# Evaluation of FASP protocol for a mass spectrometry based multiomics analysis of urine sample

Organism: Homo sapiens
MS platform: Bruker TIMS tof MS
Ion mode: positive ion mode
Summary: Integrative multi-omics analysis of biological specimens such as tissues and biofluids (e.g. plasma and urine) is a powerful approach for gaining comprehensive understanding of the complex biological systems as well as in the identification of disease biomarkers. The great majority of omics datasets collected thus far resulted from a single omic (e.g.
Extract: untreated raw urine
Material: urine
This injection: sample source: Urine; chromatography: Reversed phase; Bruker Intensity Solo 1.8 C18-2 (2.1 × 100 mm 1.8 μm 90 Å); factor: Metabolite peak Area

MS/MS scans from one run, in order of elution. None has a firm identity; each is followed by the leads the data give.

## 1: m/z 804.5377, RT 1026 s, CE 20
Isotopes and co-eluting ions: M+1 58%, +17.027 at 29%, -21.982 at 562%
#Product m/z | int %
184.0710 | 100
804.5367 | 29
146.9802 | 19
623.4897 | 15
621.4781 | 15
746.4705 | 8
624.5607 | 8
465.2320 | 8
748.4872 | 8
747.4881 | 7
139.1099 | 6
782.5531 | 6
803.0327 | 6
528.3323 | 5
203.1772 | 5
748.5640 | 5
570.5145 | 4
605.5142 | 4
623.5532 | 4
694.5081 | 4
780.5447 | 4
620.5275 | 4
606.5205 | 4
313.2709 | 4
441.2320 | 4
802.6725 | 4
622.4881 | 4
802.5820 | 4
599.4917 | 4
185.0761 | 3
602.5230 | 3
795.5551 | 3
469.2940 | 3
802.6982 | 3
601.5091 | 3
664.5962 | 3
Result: Best ion formula, uncertain: C44H80NNaO8P+. A better scan would help confirm this. (p = 0.89).
Peak formulas, by exact mass: 146.9802 C2H5NaO4P+; 313.2709 C19H37O3+; 465.2320 C23H39NaO6P+; 746.4705 C40H70NNaO8P+ (loss of C4H10); 747.4881 C41H73NaO8P+ (loss of C3H7N); 748.4872 C40H72NNaO8P+ (loss of C4H8)

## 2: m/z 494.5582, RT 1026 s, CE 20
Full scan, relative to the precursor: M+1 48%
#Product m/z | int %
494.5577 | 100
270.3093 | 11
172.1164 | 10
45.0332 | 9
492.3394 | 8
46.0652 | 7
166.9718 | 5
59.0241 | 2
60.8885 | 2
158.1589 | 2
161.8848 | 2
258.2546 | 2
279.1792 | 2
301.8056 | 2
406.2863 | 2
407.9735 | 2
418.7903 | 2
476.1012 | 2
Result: Best ion formula, uncertain: C34H72N+. A better scan would help confirm this.

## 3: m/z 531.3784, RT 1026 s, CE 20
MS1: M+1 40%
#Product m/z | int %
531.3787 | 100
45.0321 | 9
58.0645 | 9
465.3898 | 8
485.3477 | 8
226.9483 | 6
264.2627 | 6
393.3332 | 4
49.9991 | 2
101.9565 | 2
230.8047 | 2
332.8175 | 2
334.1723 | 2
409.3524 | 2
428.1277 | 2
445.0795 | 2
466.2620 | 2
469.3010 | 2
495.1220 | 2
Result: Small ions: 58.0645 C3H8N+, 45.0321 C2H5O+.

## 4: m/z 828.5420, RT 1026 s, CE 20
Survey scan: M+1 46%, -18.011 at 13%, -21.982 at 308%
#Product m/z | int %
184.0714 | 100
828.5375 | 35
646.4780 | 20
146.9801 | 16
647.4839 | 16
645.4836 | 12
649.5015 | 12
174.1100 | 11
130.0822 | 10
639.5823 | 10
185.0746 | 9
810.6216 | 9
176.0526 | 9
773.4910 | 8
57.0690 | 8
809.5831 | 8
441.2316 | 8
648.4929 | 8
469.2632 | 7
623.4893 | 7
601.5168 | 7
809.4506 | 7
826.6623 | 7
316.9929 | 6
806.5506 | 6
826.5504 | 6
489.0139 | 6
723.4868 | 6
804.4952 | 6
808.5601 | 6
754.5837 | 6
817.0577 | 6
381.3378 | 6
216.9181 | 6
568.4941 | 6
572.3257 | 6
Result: Best ion formula, uncertain: C46H80NNaO8P+. This ion alone may not settle the call. (p = 0.90).
Peak formulas, by exact mass: 57.0690 C4H9+; 146.9801 C2H5NaO4P+; 174.1100 C8H16NO3+; 469.2632 C23H43NaO6P+; 828.5375 precursor

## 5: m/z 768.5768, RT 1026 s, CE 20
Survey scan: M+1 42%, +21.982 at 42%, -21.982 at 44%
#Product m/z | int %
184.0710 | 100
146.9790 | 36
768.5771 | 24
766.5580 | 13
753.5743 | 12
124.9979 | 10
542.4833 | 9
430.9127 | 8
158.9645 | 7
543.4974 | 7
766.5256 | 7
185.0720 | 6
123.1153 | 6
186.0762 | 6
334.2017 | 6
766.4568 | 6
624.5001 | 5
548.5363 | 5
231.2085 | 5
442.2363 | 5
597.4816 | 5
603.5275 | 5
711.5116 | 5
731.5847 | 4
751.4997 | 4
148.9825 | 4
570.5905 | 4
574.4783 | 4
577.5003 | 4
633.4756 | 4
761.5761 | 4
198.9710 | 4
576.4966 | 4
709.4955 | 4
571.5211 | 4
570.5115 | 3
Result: Best ion formula, uncertain: C44H83NO7P+. A better scan would help confirm this. (p = 0.73).
Peak formulas, by exact mass: 123.1153 C9H15+; 124.9979 C2H6O4P+; 184.0710 C5H15NO4P+; 231.2085 C17H27+; 334.2017 C19H28NO4+; 442.2363 C22H37NO6P+; 548.5363 C36H70NO2+; 570.5905 C40H76N+; 597.4816 C32H70O7P+; 768.5771 precursor

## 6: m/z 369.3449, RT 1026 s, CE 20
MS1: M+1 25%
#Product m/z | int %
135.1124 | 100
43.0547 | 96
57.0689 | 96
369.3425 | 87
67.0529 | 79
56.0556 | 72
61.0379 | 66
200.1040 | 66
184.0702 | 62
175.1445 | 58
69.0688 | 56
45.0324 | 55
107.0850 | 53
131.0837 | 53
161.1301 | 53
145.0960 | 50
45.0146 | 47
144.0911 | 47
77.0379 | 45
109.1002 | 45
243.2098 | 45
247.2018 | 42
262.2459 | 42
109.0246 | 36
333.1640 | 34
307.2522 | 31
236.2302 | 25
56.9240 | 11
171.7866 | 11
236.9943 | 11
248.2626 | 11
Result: Formula candidates: C22H45N2O2+, score 0.56. The first would be C22H44N2O2 as [M+H]+. Under C22H45N2O2+: fragment formulas: 175.1445 C8H19N2O2+, 161.1301 C12H17+, 145.0960 C6H13N2O2+, 135.1124 C5H15N2O2+, 131.0837 C10H11+, 109.1002 C8H13+, 107.0850 C8H11+, 77.0379 C6H5+, 69.0688 C5H9+, 67.0529 C5H7+, 57.0689 C4H9+, 45.0324 C2H5O+, 43.0547 C3H7+.

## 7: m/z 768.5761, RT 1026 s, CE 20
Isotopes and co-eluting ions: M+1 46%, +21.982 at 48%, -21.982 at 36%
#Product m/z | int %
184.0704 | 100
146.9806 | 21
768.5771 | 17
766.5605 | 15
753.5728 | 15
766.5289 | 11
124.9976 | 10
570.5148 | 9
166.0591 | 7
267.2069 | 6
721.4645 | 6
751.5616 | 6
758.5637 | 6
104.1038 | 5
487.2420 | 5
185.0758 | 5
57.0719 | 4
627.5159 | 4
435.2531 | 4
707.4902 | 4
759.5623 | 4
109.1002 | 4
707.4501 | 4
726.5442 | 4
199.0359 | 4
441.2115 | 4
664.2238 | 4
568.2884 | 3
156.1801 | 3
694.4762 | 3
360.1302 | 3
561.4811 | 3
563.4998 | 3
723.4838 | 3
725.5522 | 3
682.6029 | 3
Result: Best ion formula, uncertain: C44H83NO7P+. A better scan would help confirm this. (p = 0.72).
Peak formulas, by exact mass: 124.9976 C2H6O4P+; 184.0704 C5H15NO4P+; 435.2531 C21H40O7P+; 751.5616 C44H80O7P+ (loss of NH3); 768.5771 precursor

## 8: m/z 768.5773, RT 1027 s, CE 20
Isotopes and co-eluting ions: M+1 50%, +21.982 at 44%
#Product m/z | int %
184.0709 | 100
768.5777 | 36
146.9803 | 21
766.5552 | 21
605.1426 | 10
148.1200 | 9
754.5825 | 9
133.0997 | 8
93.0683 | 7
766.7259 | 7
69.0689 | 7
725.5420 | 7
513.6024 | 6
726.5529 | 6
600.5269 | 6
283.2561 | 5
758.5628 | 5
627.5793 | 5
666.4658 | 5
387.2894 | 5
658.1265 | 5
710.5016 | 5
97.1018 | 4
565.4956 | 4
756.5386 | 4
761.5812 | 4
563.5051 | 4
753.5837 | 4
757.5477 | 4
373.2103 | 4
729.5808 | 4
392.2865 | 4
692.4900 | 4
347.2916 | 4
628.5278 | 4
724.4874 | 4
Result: A weak lead: PC O-36:4, C44H82NO7P, [M+H]+. A better scan would help confirm this. (p = 0.68).
Peak formulas, by exact mass: 69.0689 C5H9+; 93.0683 C7H9+; 97.1018 C7H13+; 133.0997 C10H13+; 184.0709 C5H15NO4P+; 387.2894 C25H39O3+; 392.2865 C20H43NO4P+; 563.5051 C36H67O4+; 565.4956 C32H70O5P+; 627.5793 C39H80O3P+; 710.5016 C40H73NO7P+ (loss of C4H10); 725.5420 C42H78O7P+ (loss of C2H5N); 729.5808 C42H82O7P+ (loss of C2HN); 768.5777 precursor

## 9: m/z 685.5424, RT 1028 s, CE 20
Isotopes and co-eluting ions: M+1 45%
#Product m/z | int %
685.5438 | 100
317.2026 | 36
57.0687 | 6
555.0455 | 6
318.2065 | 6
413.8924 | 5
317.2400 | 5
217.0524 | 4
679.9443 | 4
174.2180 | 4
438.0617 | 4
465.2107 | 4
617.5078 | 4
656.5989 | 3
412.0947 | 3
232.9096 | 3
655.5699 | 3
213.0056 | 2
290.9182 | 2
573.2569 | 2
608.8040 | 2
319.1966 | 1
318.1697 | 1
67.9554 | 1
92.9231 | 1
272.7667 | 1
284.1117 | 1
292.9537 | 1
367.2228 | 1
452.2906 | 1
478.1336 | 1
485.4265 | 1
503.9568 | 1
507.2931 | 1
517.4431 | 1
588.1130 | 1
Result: Best ion formula, uncertain: C45H74NaO3+. A better scan would help confirm this.

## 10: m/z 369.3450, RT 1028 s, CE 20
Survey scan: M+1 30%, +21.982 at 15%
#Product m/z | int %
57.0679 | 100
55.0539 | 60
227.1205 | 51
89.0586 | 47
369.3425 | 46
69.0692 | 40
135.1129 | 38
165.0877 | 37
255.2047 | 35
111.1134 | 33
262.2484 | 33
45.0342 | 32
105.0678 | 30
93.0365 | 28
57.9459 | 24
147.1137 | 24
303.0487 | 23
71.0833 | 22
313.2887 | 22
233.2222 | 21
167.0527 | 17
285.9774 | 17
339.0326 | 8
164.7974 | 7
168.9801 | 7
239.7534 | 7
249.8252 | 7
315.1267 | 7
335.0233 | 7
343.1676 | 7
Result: Small ions: 89.0586 C4H9O2+, 71.0833 C5H11+, 69.0692 C5H9+, 57.0679 C4H9+, 55.0539 C4H7+, 45.0342 C2H5O+. Possible markers: 89.0586 (polyethylene glycol unit).

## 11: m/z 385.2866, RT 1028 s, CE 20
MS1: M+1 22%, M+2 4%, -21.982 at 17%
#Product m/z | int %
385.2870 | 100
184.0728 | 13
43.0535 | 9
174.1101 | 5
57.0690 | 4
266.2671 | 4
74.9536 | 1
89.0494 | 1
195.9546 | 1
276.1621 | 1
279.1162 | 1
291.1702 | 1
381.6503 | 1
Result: Small ions: 57.0690 C4H9+, 43.0535 C3H7+.

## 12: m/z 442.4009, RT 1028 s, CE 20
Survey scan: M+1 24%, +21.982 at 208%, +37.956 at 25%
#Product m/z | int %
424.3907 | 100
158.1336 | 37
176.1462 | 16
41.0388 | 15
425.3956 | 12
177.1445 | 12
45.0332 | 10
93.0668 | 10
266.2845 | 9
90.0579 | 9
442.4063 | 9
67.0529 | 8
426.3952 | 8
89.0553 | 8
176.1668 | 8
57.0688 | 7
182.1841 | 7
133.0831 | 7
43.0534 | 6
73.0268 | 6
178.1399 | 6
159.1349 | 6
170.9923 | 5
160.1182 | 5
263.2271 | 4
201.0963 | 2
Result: Losses from the precursor: H2O to 424.3907. Small ions: 73.0268 C3H5O2+, 57.0688 C4H9+, 45.0332 C2H5O+, 43.0534 C3H7+, 41.0388 C3H5+.

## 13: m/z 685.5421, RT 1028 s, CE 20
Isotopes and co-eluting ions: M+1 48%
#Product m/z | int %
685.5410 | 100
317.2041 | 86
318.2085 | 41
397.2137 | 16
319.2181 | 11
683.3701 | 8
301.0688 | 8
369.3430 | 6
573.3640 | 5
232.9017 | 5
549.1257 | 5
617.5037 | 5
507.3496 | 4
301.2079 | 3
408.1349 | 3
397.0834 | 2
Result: Ion C45H74NaO3+, likely [M+Na]+ of C45H74O3; structure open. (p = 0.76).
Peak formulas, by exact mass: 317.2041 C18H30NaO3+

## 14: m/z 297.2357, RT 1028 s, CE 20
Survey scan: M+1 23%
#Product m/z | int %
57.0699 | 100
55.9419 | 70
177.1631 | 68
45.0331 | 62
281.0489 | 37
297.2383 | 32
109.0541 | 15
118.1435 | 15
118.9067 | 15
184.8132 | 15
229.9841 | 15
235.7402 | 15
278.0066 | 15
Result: Small ions: 57.0699 C4H9+, 45.0331 C2H5O+.

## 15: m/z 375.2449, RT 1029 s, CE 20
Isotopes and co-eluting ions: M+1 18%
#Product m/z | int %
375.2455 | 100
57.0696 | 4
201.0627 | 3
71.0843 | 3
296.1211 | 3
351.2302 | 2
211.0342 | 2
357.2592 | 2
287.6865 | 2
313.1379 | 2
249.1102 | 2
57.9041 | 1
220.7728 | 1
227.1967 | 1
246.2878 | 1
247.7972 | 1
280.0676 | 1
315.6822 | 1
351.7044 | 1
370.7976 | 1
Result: Small ions: 71.0843 C5H11+, 57.0696 C4H9+.
